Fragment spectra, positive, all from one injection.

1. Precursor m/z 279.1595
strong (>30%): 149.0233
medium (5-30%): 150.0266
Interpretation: Tentatively Dibutyl phthalate, CCCCOC(=O)c1ccccc1C(=O)OCCCC or a related isomer (C16H22O4, [M+H]+). Class: Benzene and substituted derivatives. (p = 0.52). Eluted at 5.9 min.
Annotated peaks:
  149.0233 C8H5O3+ (C8H18O lost)
Ranked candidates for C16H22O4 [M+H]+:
  Dibutyl phthalate, CCCCOC(=O)c1ccccc1C(=O)OCCCC, p=0.52
  Diisobutyl phthalate, CC(C)COC(=O)c1ccccc1C(=O)OCC(C)C, p=0.08
  not listed, p=0.40

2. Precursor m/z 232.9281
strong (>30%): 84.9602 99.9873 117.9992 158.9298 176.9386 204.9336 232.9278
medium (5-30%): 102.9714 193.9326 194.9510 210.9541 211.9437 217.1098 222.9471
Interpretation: Reads as inorganic or metal-containing ion. (p = 0.80). Eluted at 8.3 min.

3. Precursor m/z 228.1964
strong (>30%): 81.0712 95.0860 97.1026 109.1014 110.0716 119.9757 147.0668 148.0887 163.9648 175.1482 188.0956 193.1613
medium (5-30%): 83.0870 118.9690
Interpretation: Best ion formula, uncertain: C13H26NO2+. Eluted at 6.8 min.

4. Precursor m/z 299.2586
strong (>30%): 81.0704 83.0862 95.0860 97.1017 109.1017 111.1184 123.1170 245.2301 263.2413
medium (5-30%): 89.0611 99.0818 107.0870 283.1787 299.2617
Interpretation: Tentative formulas, best first: C18H35O3+, score 0.92. Under C18H35O3+: assigned ions: 123.1170 C9H15+, 109.1017 C8H13+, 97.1017 C7H13+, 95.0860 C7H11+, 83.0862 C6H11+, 81.0704 C6H9+. Eluted at 6.1 min.

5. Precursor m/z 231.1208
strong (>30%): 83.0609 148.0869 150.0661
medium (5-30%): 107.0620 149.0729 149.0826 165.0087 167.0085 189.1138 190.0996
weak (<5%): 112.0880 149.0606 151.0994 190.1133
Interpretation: Fragments with one fitting formula: 149.0826 C7H9N4+, 83.0609 C4H7N2+. Eluted at 7.4 min.

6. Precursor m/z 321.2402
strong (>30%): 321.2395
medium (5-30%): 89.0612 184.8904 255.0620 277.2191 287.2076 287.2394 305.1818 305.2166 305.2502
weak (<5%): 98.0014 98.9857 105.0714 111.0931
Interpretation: Best ion formula, uncertain: C18H34NaO3+. The call may need more than this one scan. Eluted at 7.1 min.

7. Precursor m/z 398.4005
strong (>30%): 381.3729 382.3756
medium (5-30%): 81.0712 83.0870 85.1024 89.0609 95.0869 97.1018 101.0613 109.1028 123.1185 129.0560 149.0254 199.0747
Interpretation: Fragments with one fitting formula: 97.1018 C7H13+. Eluted at 6.3 min.

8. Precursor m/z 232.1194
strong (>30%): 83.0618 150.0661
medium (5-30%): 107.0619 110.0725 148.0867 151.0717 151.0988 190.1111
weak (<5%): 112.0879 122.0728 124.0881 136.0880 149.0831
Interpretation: Best ion formula, uncertain: C11H14N5O+. The call may need more than this one scan. (p = 0.70). Eluted at 5.9 min.
Annotated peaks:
  110.0725 C5H8N3+ (C6H6N2O lost)
  136.0880 C7H10N3+ (C4H4N2O lost)
  148.0867 C8H10N3+ (C3H4N2O lost)
  150.0661 C7H8N3O+ (C4H6N2 lost)
  151.0988 C7H11N4+ (C4H3NO lost)

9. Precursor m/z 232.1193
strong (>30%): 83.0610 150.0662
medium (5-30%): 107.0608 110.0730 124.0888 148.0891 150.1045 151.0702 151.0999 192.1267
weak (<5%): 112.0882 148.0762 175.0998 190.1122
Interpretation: Best ion formula, uncertain: C11H14N5O+. The call may need more than this one scan. (p = 0.70). Eluted at 6.3 min.
Annotated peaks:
  83.0610 C4H7N2+ (C7H7N3O lost)
  107.0608 C6H7N2+ (C5H7N3O lost)
  112.0882 C5H10N3+ (C6H4N2O lost)
  150.0662 C7H8N3O+ (C4H6N2 lost)

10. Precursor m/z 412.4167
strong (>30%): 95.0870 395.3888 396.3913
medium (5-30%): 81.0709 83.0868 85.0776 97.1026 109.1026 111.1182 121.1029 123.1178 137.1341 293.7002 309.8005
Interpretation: Best ion formula, uncertain: C26H54NO2+. A better scan would help confirm this. Eluted at 6.4 min.

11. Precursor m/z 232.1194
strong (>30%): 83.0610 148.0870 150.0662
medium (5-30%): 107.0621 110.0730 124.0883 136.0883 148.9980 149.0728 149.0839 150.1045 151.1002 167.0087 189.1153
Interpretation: Tentative formulas, best first: C11H14N5O+, score 0.85. The first would be C11H13N5O as [M+H]+. Under C11H14N5O+: assigned ions: 150.0662 C7H8N3O+, 148.0870 C8H10N3+, 136.0883 C7H10N3+, 83.0610 C4H7N2+. Losses from the precursor: HNCO to 189.1153. Eluted at 7.7 min.

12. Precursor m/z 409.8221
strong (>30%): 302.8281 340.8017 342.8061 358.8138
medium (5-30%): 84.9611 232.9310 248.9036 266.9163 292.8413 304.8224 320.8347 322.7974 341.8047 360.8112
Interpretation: Reads as inorganic or metal-containing ion. (p = 0.80). Eluted at 7.9 min.

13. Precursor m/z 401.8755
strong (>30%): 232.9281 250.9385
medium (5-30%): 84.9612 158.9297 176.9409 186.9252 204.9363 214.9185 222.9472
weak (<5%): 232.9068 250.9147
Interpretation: Reads as inorganic or metal-containing ion. (p = 0.80). Eluted at 8.0 min.

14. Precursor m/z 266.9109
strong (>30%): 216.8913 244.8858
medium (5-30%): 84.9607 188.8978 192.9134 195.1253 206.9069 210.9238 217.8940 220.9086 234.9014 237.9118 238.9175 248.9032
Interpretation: Reads as inorganic or metal-containing ion. (p = 0.80). Eluted at 8.3 min.

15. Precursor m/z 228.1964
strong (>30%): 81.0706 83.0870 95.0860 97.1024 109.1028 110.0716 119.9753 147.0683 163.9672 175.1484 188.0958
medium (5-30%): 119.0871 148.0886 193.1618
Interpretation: Composition C13H26NO2+; not identified further. Eluted at 6.4 min.

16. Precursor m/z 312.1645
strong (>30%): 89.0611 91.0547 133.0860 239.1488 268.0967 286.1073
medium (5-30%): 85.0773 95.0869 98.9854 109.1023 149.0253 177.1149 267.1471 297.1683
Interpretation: Fragments with one fitting formula: 133.0860 C6H13O3+, 91.0547 C7H7+. Eluted at 6.2 min.

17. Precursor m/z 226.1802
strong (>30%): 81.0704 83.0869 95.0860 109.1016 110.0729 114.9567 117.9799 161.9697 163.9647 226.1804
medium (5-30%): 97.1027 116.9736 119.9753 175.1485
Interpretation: Best ion formula, uncertain: C13H24NO2+. The call may need more than this one scan. Much of the strong signal is not assigned to this ion. Eluted at 6.5 min.

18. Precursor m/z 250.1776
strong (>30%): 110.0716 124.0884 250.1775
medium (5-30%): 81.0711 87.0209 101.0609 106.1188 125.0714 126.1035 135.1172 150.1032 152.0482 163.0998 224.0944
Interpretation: Unknown. Eluted at 7.3 min.

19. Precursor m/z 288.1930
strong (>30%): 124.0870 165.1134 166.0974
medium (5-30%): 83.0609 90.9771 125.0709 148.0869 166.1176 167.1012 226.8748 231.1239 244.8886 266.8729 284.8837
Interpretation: Best ion formula, uncertain: C14H22N7+. Another ion of the same compound would help confirm this. (p = 0.74). Eluted at 7.8 min.
Annotated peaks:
  83.0609 C4H7N2+
  124.0870 C6H10N3+ (C8H12N4 lost)
  148.0869 C8H10N3+ (C6H12N4 lost)
  165.1134 C8H13N4+ (C6H9N3 lost)
  166.0974 C6H10N6+•
  231.1239 C10H13N7+•

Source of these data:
Mass spectrometer: Q Exactive
Study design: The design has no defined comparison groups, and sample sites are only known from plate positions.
This injection: method: Q Exactive, data-dependent MS/MS; run type: blank
Project: Wide MS Course Human Habitat Group 1
